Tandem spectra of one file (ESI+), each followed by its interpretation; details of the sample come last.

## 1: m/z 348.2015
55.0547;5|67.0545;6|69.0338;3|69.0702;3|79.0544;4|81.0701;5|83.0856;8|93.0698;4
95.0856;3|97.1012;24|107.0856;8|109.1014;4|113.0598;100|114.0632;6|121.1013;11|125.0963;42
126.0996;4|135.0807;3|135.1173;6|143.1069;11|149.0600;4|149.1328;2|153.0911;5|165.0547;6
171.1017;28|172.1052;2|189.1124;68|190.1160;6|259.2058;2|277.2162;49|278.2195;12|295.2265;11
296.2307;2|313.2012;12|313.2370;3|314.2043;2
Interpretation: Ion C16H30NO7+, likely [M+NH4]+ of C16H26O7; structure open. Confidence 0.76. tR 4.4 min.
Peaks:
- 55.0547 C4H7+
- 67.0545 C5H7+
- 81.0701 C6H9+
- 83.0856 C6H11+
- 93.0698 C7H9+
- 97.1012 C7H13+
- 107.0856 C8H11+
- 113.0598 C6H9O2+
- 121.1013 C9H13+
- 125.0963 C8H13O+
- 135.1173 C10H15+
- 143.1069 C8H15O2+
- 153.0911 C9H13O2+ (loss of C7H17NO5)
- 165.0547 C9H9O3+ (loss of C7H21NO4)
- 171.1017 C9H15O3+ (loss of C7H15NO4)
- 189.1124 C9H17O4+ (loss of C7H13NO3)

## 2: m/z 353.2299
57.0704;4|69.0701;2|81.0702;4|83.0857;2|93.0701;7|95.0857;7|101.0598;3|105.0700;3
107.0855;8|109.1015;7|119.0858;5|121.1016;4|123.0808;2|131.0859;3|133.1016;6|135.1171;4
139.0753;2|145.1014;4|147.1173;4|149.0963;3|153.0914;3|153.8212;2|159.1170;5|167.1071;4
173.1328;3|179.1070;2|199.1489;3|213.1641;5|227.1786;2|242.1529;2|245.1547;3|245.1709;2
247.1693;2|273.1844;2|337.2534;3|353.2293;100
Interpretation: Ion C18H34NaO5+, likely [M+Na]+ of C18H34O5; structure open. This scan alone may not settle the call. Confidence 0.77. tR 4.4 min.
Peaks:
- 57.0704 C4H9+
- 69.0701 C5H9+
- 81.0702 C6H9+
- 83.0857 C6H11+
- 93.0701 C7H9+
- 95.0857 C7H11+
- 101.0598 C5H9O2+
- 105.0700 C8H9+
- 107.0855 C8H11+
- 109.1015 C8H13+
- 119.0858 C9H11+
- 121.1016 C9H13+
- 123.0808 C8H11O+
- 131.0859 C10H11+
- 133.1016 C10H13+
- 135.1171 C10H15+
- 139.0753 C8H11O2+
- 145.1014 C11H13+
- 147.1173 C11H15+
- 149.0963 C10H13O+
- 153.0914 C9H13O2+
- 159.1170 C12H15+ (loss of C6H19NaO5)
- 167.1071 C10H15O2+ (loss of C8H19NaO3)
- 173.1328 C13H17+ (loss of C5H17NaO5)
- 179.1070 C11H15O2+ (loss of C7H19NaO3)
- 199.1489 C15H19+ (loss of C3H15NaO5)
- 213.1641 C16H21+ (loss of C2H13NaO5)
- 247.1693 C16H23O2+ (loss of C2H11NaO3)
- 353.2293 precursor

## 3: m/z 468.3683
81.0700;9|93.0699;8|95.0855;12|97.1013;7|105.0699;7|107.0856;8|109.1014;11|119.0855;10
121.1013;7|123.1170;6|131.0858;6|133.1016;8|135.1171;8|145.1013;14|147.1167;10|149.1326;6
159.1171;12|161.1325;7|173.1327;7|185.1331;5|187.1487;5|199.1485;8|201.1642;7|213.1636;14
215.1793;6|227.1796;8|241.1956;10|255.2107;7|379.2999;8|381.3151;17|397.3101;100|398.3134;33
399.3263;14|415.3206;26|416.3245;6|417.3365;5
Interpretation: [M+NH4]+ of C27H46O5, probably trihydroxycholestanoic acid, CC(CCCC(C)C1CCC2C3C(O)CC4CC(O)CCC4(C)C3CC(O)C12C)C(=O)O. Likely class: Steroids and steroid derivatives. Confidence 0.76. tR 4.4 min.
Candidates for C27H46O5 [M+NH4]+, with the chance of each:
- 0.76 trihydroxycholestanoic acid, CC(CCCC(C)C1CCC2C3C(O)CC4CC(O)CCC4(C)C3CC(O)C12C)C(=O)O
- 0.03 CC(CCCC(C)C1CC(O)C2C3C(O)CC4CC(O)CCC4(C)C3CCC12C)C(=O)O
- 0.21 none of these
Peaks:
- 81.0700 C6H9+
- 93.0699 C7H9+
- 95.0855 C7H11+
- 97.1013 C7H13+
- 105.0699 C8H9+
- 107.0856 C8H11+
- 109.1014 C8H13+
- 119.0855 C9H11+
- 121.1013 C9H13+
- 123.1170 C9H15+
- 131.0858 C10H11+
- 133.1016 C10H13+
- 135.1171 C10H15+
- 145.1013 C11H13+
- 147.1167 C11H15+
- 149.1326 C11H17+
- 159.1171 C12H15+
- 161.1325 C12H17+
- 173.1327 C13H17+
- 185.1331 C14H17+
- 187.1487 C14H19+
- 199.1485 C15H19+
- 201.1642 C15H21+
- 213.1636 C16H21+
- 215.1793 C16H23+
- 227.1796 C17H23+
- 241.1956 C18H25+
- 255.2107 C19H27+
- 379.2999 C27H39O+ (loss of H11NO4)
- 397.3101 C27H41O2+ (loss of H9NO3)
- 415.3206 C27H43O3+ (loss of 2 H2O + NH3)

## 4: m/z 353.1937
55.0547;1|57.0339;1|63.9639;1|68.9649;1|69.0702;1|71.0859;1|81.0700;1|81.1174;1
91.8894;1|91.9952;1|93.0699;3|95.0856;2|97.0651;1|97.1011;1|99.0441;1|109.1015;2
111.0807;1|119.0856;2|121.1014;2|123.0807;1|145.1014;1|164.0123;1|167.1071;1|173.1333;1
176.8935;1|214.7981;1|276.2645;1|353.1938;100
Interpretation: Ion C17H30NaO6+, likely [M+Na]+ of C17H30O6; structure open. This ion alone may not settle the call. Confidence 0.75. tR 4.4 min.
Peaks:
- 55.0547 C4H7+
- 57.0339 C3H5O+
- 69.0702 C5H9+
- 71.0859 C5H11+
- 81.0700 C6H9+
- 93.0699 C7H9+
- 95.0856 C7H11+
- 97.0651 C6H9O+
- 97.1011 C7H13+
- 99.0441 C5H7O2+
- 109.1015 C8H13+
- 111.0807 C7H11O+
- 119.0856 C9H11+
- 121.1014 C9H13+
- 123.0807 C8H11O+
- 145.1014 C11H13+
- 167.1071 C10H15O2+ (loss of C7H15NaO4)
- 173.1333 C13H17+ (loss of C4H13NaO6)
- 353.1938 precursor

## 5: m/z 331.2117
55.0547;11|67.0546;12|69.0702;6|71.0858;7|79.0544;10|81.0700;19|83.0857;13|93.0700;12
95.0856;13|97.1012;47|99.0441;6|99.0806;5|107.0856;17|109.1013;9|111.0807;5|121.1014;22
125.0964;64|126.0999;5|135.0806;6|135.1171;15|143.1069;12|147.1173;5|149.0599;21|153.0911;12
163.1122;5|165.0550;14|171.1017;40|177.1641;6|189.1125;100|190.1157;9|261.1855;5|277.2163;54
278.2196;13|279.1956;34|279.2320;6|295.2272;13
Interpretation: Tentative composition C17H31O6+. Confidence 0.57. tR 4.4 min.
Peaks:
- 55.0547 C4H7+
- 67.0546 C5H7+
- 69.0702 C5H9+
- 71.0858 C5H11+
- 79.0544 C6H7+
- 81.0700 C6H9+
- 83.0857 C6H11+
- 93.0700 C7H9+
- 95.0856 C7H11+
- 97.1012 C7H13+
- 99.0441 C5H7O2+
- 99.0806 C6H11O+
- 107.0856 C8H11+
- 109.1013 C8H13+
- 111.0807 C7H11O+
- 121.1014 C9H13+
- 125.0964 C8H13O+
- 135.0806 C9H11O+ (loss of C8H20O5)
- 135.1171 C10H15+ (loss of C7H16O6)
- 143.1069 C8H15O2+ (loss of C9H16O4)
- 147.1173 C11H15+ (loss of C6H16O6)
- 149.0599 C9H9O2+ (loss of C8H22O4)
- 153.0911 C9H13O2+ (loss of C8H18O4)
- 163.1122 C11H15O+ (loss of C6H16O5)
- 165.0550 C9H9O3+ (loss of C8H22O3)
- 171.1017 C9H15O3+ (loss of C8H16O3)
- 177.1641 C13H21+ (loss of C4H10O6)
- 189.1125 C9H17O4+ (loss of C8H14O2)

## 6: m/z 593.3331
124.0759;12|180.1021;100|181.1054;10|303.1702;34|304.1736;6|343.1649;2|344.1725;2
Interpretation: Tentatively Urobilinogen, CCC1=C(C)C(Cc2[nH]c(Cc3[nH]c(CC4NC(=O)C(C)=C4CC)c(C)c3CCC(=O)O)c(CCC(=O)O)c2C)NC1=O (C33H44N4O6, [M+H]+). Likely class: Tetrapyrroles and derivatives. Confidence 0.65. tR 4.4 min.
Candidates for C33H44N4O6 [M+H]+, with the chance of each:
- 0.65 Urobilinogen, CCC1=C(C)C(Cc2[nH]c(Cc3[nH]c(CC4NC(=O)C(C)=C4CC)c(C)c3CCC(=O)O)c(CCC(=O)O)c2C)NC1=O
- 0.06 CCC1=C(C)C(Cc2[nH]c(Cc3[nH]c(CC4NC(=O)C(CC)=C4C)c(C)c3CCC(=O)O)c(CCC(=O)O)c2C)NC1=O
- 0.29 none of these
Peaks:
- 124.0759 C7H10NO+
- 180.1021 C10H14NO2+
- 303.1702 C17H23N2O3+

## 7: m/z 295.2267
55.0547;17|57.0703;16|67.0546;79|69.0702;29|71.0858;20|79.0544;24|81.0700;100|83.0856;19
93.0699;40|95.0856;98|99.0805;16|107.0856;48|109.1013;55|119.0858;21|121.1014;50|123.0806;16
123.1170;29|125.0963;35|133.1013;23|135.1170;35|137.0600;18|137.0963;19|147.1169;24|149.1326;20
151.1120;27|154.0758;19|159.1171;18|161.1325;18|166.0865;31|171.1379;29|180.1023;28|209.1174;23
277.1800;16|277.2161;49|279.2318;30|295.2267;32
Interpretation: Ion C18H31O3+, likely [M+H]+ of C18H30O3; structure open. Confidence 0.79. tR 4.4 min.
Peaks:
- 55.0547 C4H7+
- 57.0703 C4H9+
- 67.0546 C5H7+
- 69.0702 C5H9+
- 71.0858 C5H11+
- 79.0544 C6H7+
- 81.0700 C6H9+
- 83.0856 C6H11+
- 93.0699 C7H9+
- 95.0856 C7H11+
- 99.0805 C6H11O+ (loss of C12H20O2)
- 107.0856 C8H11+ (loss of C10H20O3)
- 109.1013 C8H13+ (loss of C10H18O3)
- 119.0858 C9H11+ (loss of C9H20O3)
- 121.1014 C9H13+ (loss of C9H18O3)
- 123.0806 C8H11O+ (loss of C10H20O2)
- 123.1170 C9H15+ (loss of C9H16O3)
- 125.0963 C8H13O+ (loss of C10H18O2)
- 133.1013 C10H13+ (loss of C8H18O3)
- 135.1170 C10H15+ (loss of C8H16O3)
- 137.0600 C8H9O2+ (loss of C10H22O)
- 137.0963 C9H13O+ (loss of C9H18O2)
- 147.1169 C11H15+ (loss of C7H16O3)
- 149.1326 C11H17+ (loss of C7H14O3)
- 151.1120 C10H15O+ (loss of C8H16O2)
- 159.1171 C12H15+ (loss of C6H16O3)
- 161.1325 C12H17+ (loss of C6H14O3)
- 171.1379 C10H19O2+ (loss of C8H12O)
- 209.1174 C12H17O3+ (loss of C6H14)
- 277.2161 C18H29O2+ (loss of H2O)
- 295.2267 precursor

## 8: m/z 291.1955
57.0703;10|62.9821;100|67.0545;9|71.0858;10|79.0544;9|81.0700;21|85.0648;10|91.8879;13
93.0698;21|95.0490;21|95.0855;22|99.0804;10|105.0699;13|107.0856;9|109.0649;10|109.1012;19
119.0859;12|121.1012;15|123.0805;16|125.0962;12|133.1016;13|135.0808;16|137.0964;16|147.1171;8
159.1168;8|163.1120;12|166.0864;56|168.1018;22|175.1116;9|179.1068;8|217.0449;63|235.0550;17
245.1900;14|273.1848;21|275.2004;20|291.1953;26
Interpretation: Ion formula C18H27O3+; adduct and structure open. Confidence 1.00. tR 4.5 min.
Peaks:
- 57.0703 C4H9+
- 67.0545 C5H7+
- 71.0858 C5H11+
- 79.0544 C6H7+
- 81.0700 C6H9+
- 85.0648 C5H9O+
- 93.0698 C7H9+ (loss of C11H18O3)
- 95.0490 C6H7O+ (loss of C12H20O2)
- 95.0855 C7H11+ (loss of C11H16O3)
- 99.0804 C6H11O+ (loss of C12H16O2)
- 105.0699 C8H9+ (loss of C10H18O3)
- 107.0856 C8H11+ (loss of C10H16O3)
- 109.0649 C7H9O+ (loss of C11H18O2)
- 109.1012 C8H13+ (loss of C10H14O3)
- 119.0859 C9H11+ (loss of C9H16O3)
- 121.1012 C9H13+ (loss of C9H14O3)
- 123.0805 C8H11O+ (loss of C10H16O2)
- 125.0962 C8H13O+ (loss of C10H14O2)
- 133.1016 C10H13+ (loss of C8H14O3)
- 135.0808 C9H11O+ (loss of C9H16O2)
- 137.0964 C9H13O+ (loss of C9H14O2)
- 147.1171 C11H15+ (loss of C7H12O3)
- 159.1168 C12H15+ (loss of C6H12O3)
- 163.1120 C11H15O+ (loss of C7H12O2)
- 175.1116 C12H15O+ (loss of C6H12O2)
- 179.1068 C11H15O2+ (loss of C7H12O)
- 245.1900 C17H25O+ (loss of CH2O2)
- 273.1848 C18H25O2+ (loss of H2O)
- 291.1953 precursor

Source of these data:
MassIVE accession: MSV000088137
